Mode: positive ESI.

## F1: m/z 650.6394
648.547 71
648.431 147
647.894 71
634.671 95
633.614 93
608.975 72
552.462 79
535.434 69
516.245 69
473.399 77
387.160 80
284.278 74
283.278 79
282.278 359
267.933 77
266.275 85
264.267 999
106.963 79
Likely formula C42H83NO3 ([M+H]+, ion C42H84NO3+). This scan alone may not settle the call. Eluted at 747 s.
Fragment ions: 264.267: C18H34N+; 282.278: C18H36NO+; 633.614: C42H81O3+ (NH3 lost)

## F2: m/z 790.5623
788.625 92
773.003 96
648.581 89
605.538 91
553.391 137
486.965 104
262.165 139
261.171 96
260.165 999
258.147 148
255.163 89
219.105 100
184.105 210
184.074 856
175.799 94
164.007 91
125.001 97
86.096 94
A weak lead: PC 34:2;O2, C42H81NO10P, [M]+. Eluted at 657 s.
Fragment ions: 86.096: C5H12N+; 125.001: C2H6O4P+; 184.074: C5H15NO4P+; 258.147: C9H25NO5P+; 260.165: C16H22NO2+; 262.165: C12H24NO5+

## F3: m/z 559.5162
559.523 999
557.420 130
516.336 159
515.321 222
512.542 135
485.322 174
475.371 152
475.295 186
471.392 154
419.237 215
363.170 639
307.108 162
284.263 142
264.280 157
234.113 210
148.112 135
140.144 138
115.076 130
Ion formula probably C34H68N2NaO2+. Another ion of the same compound would help confirm this. Much of the strong signal is not assigned to this ion. Eluted at 623 s.

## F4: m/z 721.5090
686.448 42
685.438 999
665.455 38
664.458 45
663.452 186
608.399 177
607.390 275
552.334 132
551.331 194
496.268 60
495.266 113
Ion formula probably C44H70N2O4P+. Another ion of the same compound would help confirm this. Eluted at 776 s.
Fragment ions: 495.266: C30H40O4P+; 551.331: C34H48O4P+; 607.390: C38H56O4P+; 663.452: C42H64O4P+ (C2H6N2 lost)

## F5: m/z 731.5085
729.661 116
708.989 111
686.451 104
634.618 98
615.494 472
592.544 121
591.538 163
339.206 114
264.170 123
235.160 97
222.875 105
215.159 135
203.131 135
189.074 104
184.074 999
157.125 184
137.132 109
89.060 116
Neutral losses: C2H7N to 686.451. Low-mass fragments fit 89.060 C4H9O2+. Eluted at 650 s.

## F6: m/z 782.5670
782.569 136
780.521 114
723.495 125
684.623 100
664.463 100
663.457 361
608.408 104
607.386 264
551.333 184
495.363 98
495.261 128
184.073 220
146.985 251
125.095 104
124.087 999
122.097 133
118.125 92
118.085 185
A weak lead: PC 34:1, C42H82NO8P, [M+Na]+. Another ion of the same compound would help confirm this. Eluted at 776 s.
Fragment ions: 118.085: C5H12NO2+; 122.097: C8H12N+; 146.985: C4H4O4P+; 608.408: C32H60NNaO6P+; 723.495: C39H73NaO8P+ (C3H9N lost); 782.569: C42H82NNaO8P+ (precursor)

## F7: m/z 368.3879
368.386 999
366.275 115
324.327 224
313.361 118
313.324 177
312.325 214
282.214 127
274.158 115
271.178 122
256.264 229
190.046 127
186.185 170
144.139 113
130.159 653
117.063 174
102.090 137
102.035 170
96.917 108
Ion formula probably C24H50NO+. Eluted at 660 s.

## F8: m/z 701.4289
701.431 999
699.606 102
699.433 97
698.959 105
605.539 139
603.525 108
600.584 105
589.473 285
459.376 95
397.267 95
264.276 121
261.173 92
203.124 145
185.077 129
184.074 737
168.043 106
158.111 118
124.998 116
Unassigned. Eluted at 652 s.

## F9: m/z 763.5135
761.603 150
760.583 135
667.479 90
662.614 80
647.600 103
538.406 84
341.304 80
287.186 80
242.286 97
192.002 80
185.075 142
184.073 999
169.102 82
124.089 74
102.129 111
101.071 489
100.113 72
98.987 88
Low-mass fragments fit 169.102 C13H13+, 102.129 C6H16N+, 101.071 C4H9N2O+, 100.113 C6H14N+. Eluted at 767 s.

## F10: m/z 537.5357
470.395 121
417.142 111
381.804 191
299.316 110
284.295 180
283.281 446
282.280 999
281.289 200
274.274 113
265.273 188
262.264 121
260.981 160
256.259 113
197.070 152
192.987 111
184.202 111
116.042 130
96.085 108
Ion formula probably C34H69N2O2+. Much of the strong signal is not assigned to this ion. Eluted at 695 s.

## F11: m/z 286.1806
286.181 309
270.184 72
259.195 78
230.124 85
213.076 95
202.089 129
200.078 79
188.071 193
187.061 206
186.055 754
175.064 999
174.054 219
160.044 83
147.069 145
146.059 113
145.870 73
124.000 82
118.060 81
Likely formula C18H23NO2 ([M+H]+, ion C18H24NO2+). Eluted at 761 s.
Fragment ions: 146.059: C9H8NO+; 174.054: C10H8NO2+; 186.055: C11H8NO2+; 188.071: C11H10NO2+ (C7H14 lost); 286.181: C18H24NO2+ (precursor)

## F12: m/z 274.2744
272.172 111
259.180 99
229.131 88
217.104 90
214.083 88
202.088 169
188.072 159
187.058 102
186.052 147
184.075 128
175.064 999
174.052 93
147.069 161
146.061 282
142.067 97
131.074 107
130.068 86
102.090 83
Ion formula probably C16H36NO2+. Much of the strong signal is not assigned to this ion. Eluted at 756 s.

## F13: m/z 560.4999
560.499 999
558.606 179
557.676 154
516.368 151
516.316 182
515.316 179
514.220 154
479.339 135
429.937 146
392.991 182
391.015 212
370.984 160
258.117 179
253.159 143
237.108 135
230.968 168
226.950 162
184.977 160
Composition C34H67NNaO3+; not identified further. Another ion of the same compound would help confirm this. Much of the strong signal is not assigned to this ion. Eluted at 751 s.

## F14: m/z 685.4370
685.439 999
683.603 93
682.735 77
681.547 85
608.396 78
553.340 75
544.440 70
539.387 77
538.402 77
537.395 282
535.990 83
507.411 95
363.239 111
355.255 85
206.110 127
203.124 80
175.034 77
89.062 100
Ion formula probably C42H63NaO4P+. Another ion of the same compound would help confirm this. Eluted at 765 s.

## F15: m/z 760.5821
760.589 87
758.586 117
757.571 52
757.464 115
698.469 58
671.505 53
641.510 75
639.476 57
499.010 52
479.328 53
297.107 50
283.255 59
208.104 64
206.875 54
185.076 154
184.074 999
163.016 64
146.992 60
Likely the lipid PC 34:1 (C42H82NO8P, [M+H]+). Eluted at 716 s.
Fragment ions: 163.016: C5H8O4P+; 671.505: C38H72O7P+ (C4H11NO lost)

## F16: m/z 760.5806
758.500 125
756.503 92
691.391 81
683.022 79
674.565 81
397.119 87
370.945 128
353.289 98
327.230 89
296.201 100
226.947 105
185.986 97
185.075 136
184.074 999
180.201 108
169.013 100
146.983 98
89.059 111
Likely the lipid PC 34:1 (C42H82NO8P, [M+H]+). Eluted at 747 s.
Fragment ions: 146.983: C4H4O4P+; 169.013: C7H5O5+; 184.074: C5H15NO4P+

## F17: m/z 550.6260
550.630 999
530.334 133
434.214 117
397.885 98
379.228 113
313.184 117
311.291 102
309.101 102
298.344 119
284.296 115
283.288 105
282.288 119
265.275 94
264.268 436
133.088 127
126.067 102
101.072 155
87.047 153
Ion formula probably C38H80N+. This scan alone may not settle the call. Eluted at 672 s.

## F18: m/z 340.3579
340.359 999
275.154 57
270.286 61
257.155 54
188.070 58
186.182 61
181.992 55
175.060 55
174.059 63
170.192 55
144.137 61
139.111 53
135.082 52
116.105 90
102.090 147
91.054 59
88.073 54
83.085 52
Ion formula probably C22H46NO+. Eluted at 642 s.

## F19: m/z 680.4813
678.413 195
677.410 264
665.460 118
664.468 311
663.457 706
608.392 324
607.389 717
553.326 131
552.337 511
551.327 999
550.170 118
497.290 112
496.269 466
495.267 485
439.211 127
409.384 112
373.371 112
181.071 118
Ion formula probably C42H67NO4P+. Eluted at 767 s.
Structure candidates for C42H63O4P [M+NH4]+, most likely first: Tris(2,4-di-tert-butylphenyl)phosphate, CC(C)(C)c1ccc(OP(=O)(Oc2ccc(C(C)(C)C)cc2C(C)(C)C)Oc2ccc(C(C)(C)C)cc2C(C)(C)C)c(C(C)(C)C)c1 (43%); something else (57%)
Fragment ions: 409.384: C30H49+; 495.267: C30H40O4P+; 551.327: C34H48O4P+; 607.389: C38H56O4P+ (C4H11N lost); 663.457: C42H64O4P+ (NH3 lost)

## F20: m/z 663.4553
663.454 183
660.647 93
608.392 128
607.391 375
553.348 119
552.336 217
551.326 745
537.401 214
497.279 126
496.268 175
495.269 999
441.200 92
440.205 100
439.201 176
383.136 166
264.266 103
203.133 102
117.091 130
[M+H]+ of C42H63O4P, probably Tris(2,4-di-tert-butylphenyl)phosphate, CC(C)(C)c1ccc(OP(=O)(Oc2ccc(C(C)(C)C)cc2C(C)(C)C)Oc2ccc(C(C)(C)C)cc2C(C)(C)C)c(C(C)(C)C)c1. Likely class: Organic phosphoric acids and derivatives. Eluted at 768 s.
Structure candidates for C42H63O4P [M+H]+, most likely first: Tris(2,4-di-tert-butylphenyl)phosphate, CC(C)(C)c1ccc(OP(=O)(Oc2ccc(C(C)(C)C)cc2C(C)(C)C)Oc2ccc(C(C)(C)C)cc2C(C)(C)C)c(C(C)(C)C)c1 (78%); something else (22%)
Fragment ions: 439.201: C26H32O4P+; 495.269: C30H40O4P+; 497.279: C30H42O4P+; 551.326: C34H48O4P+; 553.348: C34H50O4P+; 607.391: C38H56O4P+ (C4H8 lost); 663.454: C42H64O4P+ (precursor)

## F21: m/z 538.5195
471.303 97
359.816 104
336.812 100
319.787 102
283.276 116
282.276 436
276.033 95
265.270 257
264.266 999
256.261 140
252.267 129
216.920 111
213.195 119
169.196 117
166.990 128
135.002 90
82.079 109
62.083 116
Composition C34H68NO3+; not identified further. Eluted at 748 s.

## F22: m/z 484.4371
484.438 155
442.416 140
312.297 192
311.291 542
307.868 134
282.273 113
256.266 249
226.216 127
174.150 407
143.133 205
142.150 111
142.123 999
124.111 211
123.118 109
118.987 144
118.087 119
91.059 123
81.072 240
Ion formula probably C29H58NO4+. This scan alone may not settle the call. Eluted at 661 s.

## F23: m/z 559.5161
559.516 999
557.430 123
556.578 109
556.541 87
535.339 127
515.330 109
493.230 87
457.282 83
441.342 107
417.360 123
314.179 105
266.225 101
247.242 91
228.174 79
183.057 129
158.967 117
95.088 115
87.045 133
Ion formula probably C34H68N2NaO2+. Another ion of the same compound would help confirm this. Eluted at 660 s.

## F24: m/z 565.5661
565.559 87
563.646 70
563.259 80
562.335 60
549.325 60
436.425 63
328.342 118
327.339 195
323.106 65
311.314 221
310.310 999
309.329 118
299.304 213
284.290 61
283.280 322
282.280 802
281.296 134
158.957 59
[M+H]+ of C36H72N2O2; probably N-[2-(hexadecanoylamino)ethyl]octadecanamide, CCCCCCCCCCCCCCCCCC(=O)NCCNC(=O)CCCCCCCCCCCCCCC or a near isomer. Likely class: Fatty Acyls. Eluted at 650 s.
Structure candidates for C36H72N2O2 [M+H]+, most likely first: N-[2-(hexadecanoylamino)ethyl]octadecanamide, CCCCCCCCCCCCCCCCCC(=O)NCCNC(=O)CCCCCCCCCCCCCCC (75%); something else (25%)
Fragment ions: 281.296: C18H37N2+; 282.280: C18H36NO+; 299.304: C18H39N2O+; 309.329: C20H41N2+; 310.310: C20H40NO+; 327.339: C20H43N2O+

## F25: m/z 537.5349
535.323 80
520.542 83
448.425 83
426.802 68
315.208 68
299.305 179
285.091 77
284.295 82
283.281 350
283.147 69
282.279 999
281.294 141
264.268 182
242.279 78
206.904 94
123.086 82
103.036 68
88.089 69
Ion formula probably C34H69N2O2+. Eluted at 663 s.
Structure candidates for C34H68N2O2 [M+H]+, most likely first: N-[2-(hexadecanoylamino)ethyl]hexadecanamide, CCCCCCCCCCCCCCCC(=O)NCCNC(=O)CCCCCCCCCCCCCCC (20%); 2-hexyl-N-[2-(2-hexyldecanoylamino)ethyl]decanamide, CCCCCCCCC(CCCCCC)C(=O)NCCNC(=O)C(CCCCCC)CCCCCCCC (4%); something else (76%)
Fragment ions: 264.268: C18H34N+; 281.294: C18H37N2+; 282.279: C18H36NO+; 284.295: C18H38NO+; 299.305: C18H39N2O+

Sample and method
Source given for the study: Homo sapiens
Mass spectrometer: maXis
Study design: Cystic fibrosis bacterial and fungal isolates were grown in artificial sputum medium in plate format and profiled by LC-MS/MS. The design is a collection of isolates with blanks and mixed-culture controls, not a designed comparison.
Preparation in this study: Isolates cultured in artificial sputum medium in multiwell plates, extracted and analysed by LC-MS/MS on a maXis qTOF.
Material: culture
Medium: artificial sputum medium
Project: CF Strains ASM Media
